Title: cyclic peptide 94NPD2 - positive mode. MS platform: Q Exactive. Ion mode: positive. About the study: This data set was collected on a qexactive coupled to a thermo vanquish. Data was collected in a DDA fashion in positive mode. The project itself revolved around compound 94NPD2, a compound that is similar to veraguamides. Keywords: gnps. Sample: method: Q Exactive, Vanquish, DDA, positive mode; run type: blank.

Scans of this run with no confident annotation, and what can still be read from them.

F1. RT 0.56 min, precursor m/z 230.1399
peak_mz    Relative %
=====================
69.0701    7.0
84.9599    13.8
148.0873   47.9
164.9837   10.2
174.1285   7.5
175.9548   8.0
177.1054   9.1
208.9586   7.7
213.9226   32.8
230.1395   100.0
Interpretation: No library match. No formula scored well. By mass alone: 174.1285 C12H16N+, 69.0701 C5H9+.

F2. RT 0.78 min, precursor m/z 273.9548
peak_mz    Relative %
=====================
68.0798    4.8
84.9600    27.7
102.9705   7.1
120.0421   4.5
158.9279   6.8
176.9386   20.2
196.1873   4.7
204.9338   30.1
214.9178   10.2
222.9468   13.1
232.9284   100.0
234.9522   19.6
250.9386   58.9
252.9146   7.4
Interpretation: Reads as inorganic or metal-containing ion. Confidence 0.80.

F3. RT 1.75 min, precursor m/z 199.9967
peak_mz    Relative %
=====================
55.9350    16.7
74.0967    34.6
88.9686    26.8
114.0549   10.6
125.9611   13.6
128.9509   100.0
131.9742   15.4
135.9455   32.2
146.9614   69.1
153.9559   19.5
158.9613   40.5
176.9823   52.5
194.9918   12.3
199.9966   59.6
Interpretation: Reads as inorganic or metal-containing ion. Confidence 0.80.

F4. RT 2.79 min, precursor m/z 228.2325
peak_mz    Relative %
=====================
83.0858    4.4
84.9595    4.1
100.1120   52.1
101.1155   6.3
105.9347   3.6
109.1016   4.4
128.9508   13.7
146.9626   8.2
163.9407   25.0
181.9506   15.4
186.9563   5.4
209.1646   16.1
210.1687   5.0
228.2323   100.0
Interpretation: Ion C14H30NO+, likely [M+H]+ of C14H29NO; structure open.

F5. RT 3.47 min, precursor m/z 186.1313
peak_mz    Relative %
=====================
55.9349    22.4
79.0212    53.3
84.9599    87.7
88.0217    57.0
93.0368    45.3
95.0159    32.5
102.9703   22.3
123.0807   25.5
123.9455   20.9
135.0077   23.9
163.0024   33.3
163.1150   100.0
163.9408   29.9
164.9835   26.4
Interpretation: Ion formula probably C10H20NS+. Much of the strong signal is not assigned to this ion.

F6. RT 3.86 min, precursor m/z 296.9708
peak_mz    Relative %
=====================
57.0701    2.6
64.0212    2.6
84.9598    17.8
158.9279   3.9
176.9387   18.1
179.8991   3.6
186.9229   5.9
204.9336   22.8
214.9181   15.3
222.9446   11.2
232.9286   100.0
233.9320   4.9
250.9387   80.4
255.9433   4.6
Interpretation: Reads as inorganic or metal-containing ion. Confidence 0.80.

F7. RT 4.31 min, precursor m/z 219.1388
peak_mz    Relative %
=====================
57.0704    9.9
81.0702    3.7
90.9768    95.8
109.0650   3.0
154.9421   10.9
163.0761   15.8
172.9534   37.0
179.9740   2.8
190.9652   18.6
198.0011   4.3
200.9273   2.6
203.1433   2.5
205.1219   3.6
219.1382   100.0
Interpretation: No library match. No formula scored well. Neutral losses: C4H8 to 163.0761. By mass alone: 57.0704 C4H9+.

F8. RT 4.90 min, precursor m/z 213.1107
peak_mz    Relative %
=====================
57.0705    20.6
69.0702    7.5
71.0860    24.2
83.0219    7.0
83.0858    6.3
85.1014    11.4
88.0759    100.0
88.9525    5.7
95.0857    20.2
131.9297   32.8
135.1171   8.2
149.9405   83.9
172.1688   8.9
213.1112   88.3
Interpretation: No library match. No formula scored well. By mass alone: 135.1171 C10H15+, 95.0857 C7H11+, 88.0759 C4H10NO+, 85.1014 C6H13+, 83.0858 C6H11+, 71.0860 C5H11+, 69.0702 C5H9+, 57.0705 C4H9+.
